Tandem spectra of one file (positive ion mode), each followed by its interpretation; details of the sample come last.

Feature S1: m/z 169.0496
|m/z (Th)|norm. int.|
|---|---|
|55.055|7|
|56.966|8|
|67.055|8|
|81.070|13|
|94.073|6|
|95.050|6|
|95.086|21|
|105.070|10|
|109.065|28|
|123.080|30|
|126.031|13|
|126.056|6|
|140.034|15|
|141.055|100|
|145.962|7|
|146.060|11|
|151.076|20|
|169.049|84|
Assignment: Best ion formula, uncertain: C8H9O4+. Estimated probability 0.76. Elutes at 75 s.
Annotated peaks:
m/z 55.055 C4H7+
m/z 67.055 C5H7+
m/z 81.070 C6H9+
m/z 95.050 C6H7O+
m/z 126.031 C6H6O3+•
m/z 141.055 C7H9O3+
m/z 169.049 C8H9O4+ precursor

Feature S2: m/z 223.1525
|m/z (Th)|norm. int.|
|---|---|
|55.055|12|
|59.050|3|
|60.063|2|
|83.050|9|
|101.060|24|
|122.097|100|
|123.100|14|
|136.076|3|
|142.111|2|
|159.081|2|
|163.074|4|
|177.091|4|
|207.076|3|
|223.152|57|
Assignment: The ion is C13H20NO2+. What was isolated is the M+1 isotope of that ion. Estimated probability 0.96. Elutes at 75 s.

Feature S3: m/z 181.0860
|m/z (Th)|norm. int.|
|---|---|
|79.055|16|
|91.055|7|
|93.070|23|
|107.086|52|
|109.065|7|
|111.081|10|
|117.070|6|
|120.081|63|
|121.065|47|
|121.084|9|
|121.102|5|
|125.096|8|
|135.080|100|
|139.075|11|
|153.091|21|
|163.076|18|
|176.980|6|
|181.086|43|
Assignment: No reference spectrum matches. No formula scored well. Precursor loses CO to 153.091, CH2O2 to 135.080, C2H4O2 to 121.065, C2H2O3 to 107.086. Small ions: 135.080 C9H11O+, 125.096 C8H13O+, 121.065 C8H9O+, 120.081 C8H10N+, 117.070 C9H9+, 111.081 C7H11O+, 109.065 C7H9O+, 107.086 C8H11+, 93.070 C7H9+, 91.055 C7H7+, 79.055 C6H7+. Often a marker: 120.081 (phenylalanine immonium); isomers are possible. Elutes at 77 s.

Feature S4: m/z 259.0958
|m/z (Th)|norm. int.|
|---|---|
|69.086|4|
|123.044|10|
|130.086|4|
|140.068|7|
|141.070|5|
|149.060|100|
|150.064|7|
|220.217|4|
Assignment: [M+H]+ of C15H14O4; a weak lead is Demethylvestitol, Oc1ccc(C2COc3cc(O)ccc3C2)c(O)c1 or something close to it. Estimated probability 0.60. Elutes at 93 s.
Structure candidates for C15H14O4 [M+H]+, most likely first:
Demethylvestitol, Oc1ccc(C2COc3cc(O)ccc3C2)c(O)c1 (0.23)
3'-Hydroxyequol, Oc1ccc2c(c1)OCC(c1ccc(O)c(O)c1)C2 (0.04)
something else (0.73)
Annotated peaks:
m/z 123.044 C7H7O2+
m/z 141.070 C11H9+
m/z 149.060 C9H9O2+

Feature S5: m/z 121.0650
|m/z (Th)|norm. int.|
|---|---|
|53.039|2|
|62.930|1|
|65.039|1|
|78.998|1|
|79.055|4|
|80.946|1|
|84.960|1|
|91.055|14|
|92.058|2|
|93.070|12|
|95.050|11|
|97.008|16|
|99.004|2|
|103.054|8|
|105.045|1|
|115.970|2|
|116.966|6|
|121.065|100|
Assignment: The ion is C8H9O+. This scan alone may not settle the call. Estimated probability 0.98. Elutes at 127 s.
Annotated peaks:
m/z 53.039 C4H5+
m/z 65.039 C5H5+
m/z 79.055 C6H7+
m/z 91.055 C7H7+
m/z 93.070 C7H9+
m/z 95.050 C6H7O+
m/z 103.054 C8H7+
m/z 121.065 C8H9O+ precursor

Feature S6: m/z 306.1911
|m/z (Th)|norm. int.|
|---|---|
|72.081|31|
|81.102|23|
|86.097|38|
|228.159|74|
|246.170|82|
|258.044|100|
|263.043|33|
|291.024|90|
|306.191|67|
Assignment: Best ion formula, uncertain: C14H28NO6+. Elutes at 135 s.

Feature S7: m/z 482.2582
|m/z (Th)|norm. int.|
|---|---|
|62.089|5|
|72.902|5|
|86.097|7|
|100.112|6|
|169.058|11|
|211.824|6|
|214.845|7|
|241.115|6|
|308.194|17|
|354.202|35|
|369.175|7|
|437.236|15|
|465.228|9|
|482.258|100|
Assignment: Likely formula C20H37N5O7 ([M+Na]+, ion C20H37N5NaO7+). This scan alone may not settle the call. Estimated probability 0.92. Elutes at 144 s.
Annotated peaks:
m/z 86.097 C5H12N+
m/z 100.112 C6H14N+
m/z 169.058 C5H10N2NaO3+
m/z 241.115 C9H18N2NaO4+
m/z 369.175 C14H26N4NaO6+
m/z 437.236 C19H34N4NaO6+
m/z 482.258 C20H37N5NaO7+ precursor

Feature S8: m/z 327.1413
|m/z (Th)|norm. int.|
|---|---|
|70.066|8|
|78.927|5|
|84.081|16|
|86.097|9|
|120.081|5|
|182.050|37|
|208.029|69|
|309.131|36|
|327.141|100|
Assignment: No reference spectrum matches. No formula scored well. Precursor loses H2O to 309.131. Small ions: 120.081 C8H10N+, 86.097 C5H12N+, 84.081 C5H10N+, 70.066 C4H8N+. Often a marker: 84.081 (lysine or pipecolate immonium); isomers are possible. Elutes at 145 s.

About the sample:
Source: Rattus norvegicus
MS platform: Q Exactive
Study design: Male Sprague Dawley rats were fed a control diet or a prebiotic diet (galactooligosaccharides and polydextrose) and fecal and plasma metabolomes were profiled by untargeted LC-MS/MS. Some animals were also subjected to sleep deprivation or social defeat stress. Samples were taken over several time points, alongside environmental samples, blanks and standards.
Sample: latitude and longitude as deposited: 42.06 N, 87.67 W; material: feces; time: time point 2; extract: methanol-water methanol-water (1:1); treatment: prebiotic diet (GOS and polydextrose); strain: Sprague Dawley; method: C18 reverse phase, positive mode, Q Exactive
Project: ONR Primary - Stool and Plasma
